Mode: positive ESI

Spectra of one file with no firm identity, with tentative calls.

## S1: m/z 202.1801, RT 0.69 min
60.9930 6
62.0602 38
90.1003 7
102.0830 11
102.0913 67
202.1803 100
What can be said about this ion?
Tentatively 4-Hydroxy-1-(2-hydroxyethyl)-2,2,6,6-tetramethylpiperidine, CC1(C)CC(O)CC(C)(C)N1CCO (C11H23NO2, [M+H]+).
Peak assignments: 202.1803 = C11H24NO2+ precursor; 102.0913 = C5H12NO+; 62.0602 = C2H8NO+
Ranked candidates for C11H23NO2 [M+H]+: 4-Hydroxy-1-(2-hydroxyethyl)-2,2,6,6-tetramethylpiperidine, CC1(C)CC(O)CC(C)(C)N1CCO: 0.65; 1-(methoxymethyl)-2,2,6,6-tetramethylpiperidin-4-ol, COCN1C(C)(C)CC(O)CC1(C)C: 0.03; 1-ethoxy-2,2,6,6-tetramethylpiperidin-4-ol, CCON1C(C)(C)CC(O)CC1(C)C: 0.03; not listed: 0.29

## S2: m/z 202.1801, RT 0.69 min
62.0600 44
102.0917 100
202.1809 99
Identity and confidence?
Tentatively 4-Hydroxy-1-(2-hydroxyethyl)-2,2,6,6-tetramethylpiperidine, CC1(C)CC(O)CC(C)(C)N1CCO (C11H23NO2, [M+H]+).
Peak assignments: 202.1809 = C11H24NO2+ precursor; 102.0917 = C5H12NO+; 62.0600 = C2H8NO+
Ranked candidates for C11H23NO2 [M+H]+: 4-Hydroxy-1-(2-hydroxyethyl)-2,2,6,6-tetramethylpiperidine, CC1(C)CC(O)CC(C)(C)N1CCO: 0.70; not listed: 0.30

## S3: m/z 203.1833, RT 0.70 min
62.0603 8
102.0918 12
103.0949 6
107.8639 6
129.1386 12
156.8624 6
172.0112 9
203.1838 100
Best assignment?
Composition C11H24NO2+; not identified further. The selected precursor is its M+1 isotope peak.

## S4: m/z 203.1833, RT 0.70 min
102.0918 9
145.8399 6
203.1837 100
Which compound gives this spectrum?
Composition C11H24NO2+; not identified further. The selected precursor is its M+1 isotope peak.

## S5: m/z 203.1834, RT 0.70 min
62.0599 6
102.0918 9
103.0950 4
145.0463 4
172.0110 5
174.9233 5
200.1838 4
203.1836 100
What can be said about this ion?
Composition C11H24NO2+; not identified further. The selected precursor is its M+1 isotope peak.

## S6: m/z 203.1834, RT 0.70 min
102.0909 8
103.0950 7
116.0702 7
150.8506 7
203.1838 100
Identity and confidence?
Tentatively 4-Hydroxy-1-(2-hydroxyethyl)-2,2,6,6-tetramethylpiperidine, CC1(C)CC(O)CC(C)(C)N1CCO (C11H23NO2, [M+H]+). The selected precursor is its M+1 isotope peak.

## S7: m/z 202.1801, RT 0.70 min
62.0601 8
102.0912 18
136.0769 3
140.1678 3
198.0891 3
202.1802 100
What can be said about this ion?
[M+H]+ of C11H23NO2, probably 4-Hydroxy-1-(2-hydroxyethyl)-2,2,6,6-tetramethylpiperidine, CC1(C)CC(O)CC(C)(C)N1CCO.
Peak assignments: 202.1802 = C11H24NO2+ precursor; 102.0912 = C5H12NO+; 62.0601 = C2H8NO+
Ranked candidates for C11H23NO2 [M+H]+: 4-Hydroxy-1-(2-hydroxyethyl)-2,2,6,6-tetramethylpiperidine, CC1(C)CC(O)CC(C)(C)N1CCO: 0.77; not listed: 0.23

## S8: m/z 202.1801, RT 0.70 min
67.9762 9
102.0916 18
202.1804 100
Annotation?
Tentatively 4-Hydroxy-1-(2-hydroxyethyl)-2,2,6,6-tetramethylpiperidine, CC1(C)CC(O)CC(C)(C)N1CCO (C11H23NO2, [M+H]+). A better scan would help confirm this.
Peak assignments: 202.1804 = C11H24NO2+ precursor; 102.0916 = C5H12NO+
Ranked candidates for C11H23NO2 [M+H]+: 4-Hydroxy-1-(2-hydroxyethyl)-2,2,6,6-tetramethylpiperidine, CC1(C)CC(O)CC(C)(C)N1CCO: 0.65; not listed: 0.35

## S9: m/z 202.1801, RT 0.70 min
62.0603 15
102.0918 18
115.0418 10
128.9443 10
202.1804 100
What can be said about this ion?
Tentatively 4-Hydroxy-1-(2-hydroxyethyl)-2,2,6,6-tetramethylpiperidine, CC1(C)CC(O)CC(C)(C)N1CCO (C11H23NO2, [M+H]+).
Peak assignments: 202.1804 = C11H24NO2+ precursor; 102.0918 = C5H12NO+; 62.0603 = C2H8NO+
Ranked candidates for C11H23NO2 [M+H]+: 4-Hydroxy-1-(2-hydroxyethyl)-2,2,6,6-tetramethylpiperidine, CC1(C)CC(O)CC(C)(C)N1CCO: 0.52; not listed: 0.48

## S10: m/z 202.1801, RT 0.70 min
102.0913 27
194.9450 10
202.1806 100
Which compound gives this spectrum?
Tentatively 4-Hydroxy-1-(2-hydroxyethyl)-2,2,6,6-tetramethylpiperidine, CC1(C)CC(O)CC(C)(C)N1CCO (C11H23NO2, [M+H]+). A better scan would help confirm this.
Peak assignments: 202.1806 = C11H24NO2+ precursor; 102.0913 = C5H12NO+
Ranked candidates for C11H23NO2 [M+H]+: 4-Hydroxy-1-(2-hydroxyethyl)-2,2,6,6-tetramethylpiperidine, CC1(C)CC(O)CC(C)(C)N1CCO: 0.65; not listed: 0.35

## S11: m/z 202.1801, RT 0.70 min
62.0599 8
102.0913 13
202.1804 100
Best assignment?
Tentatively 4-Hydroxy-1-(2-hydroxyethyl)-2,2,6,6-tetramethylpiperidine, CC1(C)CC(O)CC(C)(C)N1CCO (C11H23NO2, [M+H]+).
Peak assignments: 202.1804 = C11H24NO2+ precursor; 102.0913 = C5H12NO+; 62.0599 = C2H8NO+
Ranked candidates for C11H23NO2 [M+H]+: 4-Hydroxy-1-(2-hydroxyethyl)-2,2,6,6-tetramethylpiperidine, CC1(C)CC(O)CC(C)(C)N1CCO: 0.70; not listed: 0.30

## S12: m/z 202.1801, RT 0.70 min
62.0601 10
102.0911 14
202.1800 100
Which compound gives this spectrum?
Tentatively 4-Hydroxy-1-(2-hydroxyethyl)-2,2,6,6-tetramethylpiperidine, CC1(C)CC(O)CC(C)(C)N1CCO (C11H23NO2, [M+H]+).
Peak assignments: 202.1800 = C11H24NO2+ precursor; 102.0911 = C5H12NO+; 62.0601 = C2H8NO+
Ranked candidates for C11H23NO2 [M+H]+: 4-Hydroxy-1-(2-hydroxyethyl)-2,2,6,6-tetramethylpiperidine, CC1(C)CC(O)CC(C)(C)N1CCO: 0.70; not listed: 0.30

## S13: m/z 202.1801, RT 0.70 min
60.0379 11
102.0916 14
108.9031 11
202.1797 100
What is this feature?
Ion C11H24NO2+, likely [M+H]+ of C11H23NO2; structure open.

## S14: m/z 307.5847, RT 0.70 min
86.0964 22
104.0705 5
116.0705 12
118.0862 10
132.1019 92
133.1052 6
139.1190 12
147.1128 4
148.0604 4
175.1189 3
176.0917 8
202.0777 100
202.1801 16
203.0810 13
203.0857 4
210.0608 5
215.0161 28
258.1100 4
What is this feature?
Fragments with one fitting formula: 86.0964 C5H12N+.

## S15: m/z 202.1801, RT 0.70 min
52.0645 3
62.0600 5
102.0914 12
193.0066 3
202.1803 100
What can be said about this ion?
Tentatively 4-Hydroxy-1-(2-hydroxyethyl)-2,2,6,6-tetramethylpiperidine, CC1(C)CC(O)CC(C)(C)N1CCO (C11H23NO2, [M+H]+).
Peak assignments: 202.1803 = C11H24NO2+ precursor; 102.0914 = C5H12NO+; 62.0600 = C2H8NO+
Ranked candidates for C11H23NO2 [M+H]+: 4-Hydroxy-1-(2-hydroxyethyl)-2,2,6,6-tetramethylpiperidine, CC1(C)CC(O)CC(C)(C)N1CCO: 0.66; 1-(methoxymethyl)-2,2,6,6-tetramethylpiperidin-4-ol, COCN1C(C)(C)CC(O)CC1(C)C: 0.03; not listed: 0.31

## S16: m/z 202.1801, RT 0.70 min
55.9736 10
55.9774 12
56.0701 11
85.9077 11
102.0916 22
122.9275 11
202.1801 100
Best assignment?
Ion C11H24NO2+, likely [M+H]+ of C11H23NO2; structure open.

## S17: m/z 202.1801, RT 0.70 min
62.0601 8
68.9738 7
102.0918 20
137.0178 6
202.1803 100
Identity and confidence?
Tentatively 4-Hydroxy-1-(2-hydroxyethyl)-2,2,6,6-tetramethylpiperidine, CC1(C)CC(O)CC(C)(C)N1CCO (C11H23NO2, [M+H]+).
Peak assignments: 202.1803 = C11H24NO2+ precursor; 102.0918 = C5H12NO+; 62.0601 = C2H8NO+
Ranked candidates for C11H23NO2 [M+H]+: 4-Hydroxy-1-(2-hydroxyethyl)-2,2,6,6-tetramethylpiperidine, CC1(C)CC(O)CC(C)(C)N1CCO: 0.65; 1-(methoxymethyl)-2,2,6,6-tetramethylpiperidin-4-ol, COCN1C(C)(C)CC(O)CC1(C)C: 0.04; not listed: 0.31

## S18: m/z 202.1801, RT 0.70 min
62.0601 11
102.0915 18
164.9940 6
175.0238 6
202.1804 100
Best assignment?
Tentatively 4-Hydroxy-1-(2-hydroxyethyl)-2,2,6,6-tetramethylpiperidine, CC1(C)CC(O)CC(C)(C)N1CCO (C11H23NO2, [M+H]+).
Peak assignments: 202.1804 = C11H24NO2+ precursor; 102.0915 = C5H12NO+; 62.0601 = C2H8NO+
Ranked candidates for C11H23NO2 [M+H]+: 4-Hydroxy-1-(2-hydroxyethyl)-2,2,6,6-tetramethylpiperidine, CC1(C)CC(O)CC(C)(C)N1CCO: 0.65; 1-(methoxymethyl)-2,2,6,6-tetramethylpiperidin-4-ol, COCN1C(C)(C)CC(O)CC1(C)C: 0.04; not listed: 0.31

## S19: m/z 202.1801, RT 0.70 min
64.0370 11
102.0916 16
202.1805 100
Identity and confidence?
Tentatively 4-Hydroxy-1-(2-hydroxyethyl)-2,2,6,6-tetramethylpiperidine, CC1(C)CC(O)CC(C)(C)N1CCO (C11H23NO2, [M+H]+). A better scan would help confirm this.
Peak assignments: 202.1805 = C11H24NO2+ precursor; 102.0916 = C5H12NO+
Ranked candidates for C11H23NO2 [M+H]+: 4-Hydroxy-1-(2-hydroxyethyl)-2,2,6,6-tetramethylpiperidine, CC1(C)CC(O)CC(C)(C)N1CCO: 0.65; not listed: 0.35
